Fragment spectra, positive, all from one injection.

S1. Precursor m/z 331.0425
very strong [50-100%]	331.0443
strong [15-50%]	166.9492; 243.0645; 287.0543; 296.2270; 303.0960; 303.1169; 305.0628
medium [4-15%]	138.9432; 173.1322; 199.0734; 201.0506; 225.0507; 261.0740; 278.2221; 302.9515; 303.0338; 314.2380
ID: Losses from the precursor: CO2 to 287.0543. Formula: undetermined. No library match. Retention time: 0.5 min.

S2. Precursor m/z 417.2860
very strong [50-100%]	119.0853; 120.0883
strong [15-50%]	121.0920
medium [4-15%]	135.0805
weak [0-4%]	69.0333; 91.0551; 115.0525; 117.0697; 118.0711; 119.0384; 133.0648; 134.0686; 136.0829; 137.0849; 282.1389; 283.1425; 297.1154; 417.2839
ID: Small ions: 119.0853 C9H11+. Candidate ion formulas, none certain: C23H37N4O3+ 0.17. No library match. Retention time: 0.6 min.

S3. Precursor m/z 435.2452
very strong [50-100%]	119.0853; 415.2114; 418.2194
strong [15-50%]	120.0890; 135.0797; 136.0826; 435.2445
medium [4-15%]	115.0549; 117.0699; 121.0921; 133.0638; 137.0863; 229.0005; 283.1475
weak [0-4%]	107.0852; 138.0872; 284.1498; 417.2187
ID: Losses from the precursor: NH3 to 418.2194. Small ions: 119.0853 C9H11+, 117.0699 C9H9+. Formula: undetermined. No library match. Retention time: 0.6 min.

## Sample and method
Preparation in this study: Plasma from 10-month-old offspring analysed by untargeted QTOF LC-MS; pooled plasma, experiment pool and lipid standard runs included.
Study design: Mouse dams were fed control, Mediterranean or Western high-fat diets, with or without bisphenol A, before and during pregnancy and lactation. Offspring were weaned onto control diet and their plasma was profiled by untargeted LC-MS at 10 months. The study asks whether prenatal diet affects metabolic programming.
Sample: run type: pooled QC
Data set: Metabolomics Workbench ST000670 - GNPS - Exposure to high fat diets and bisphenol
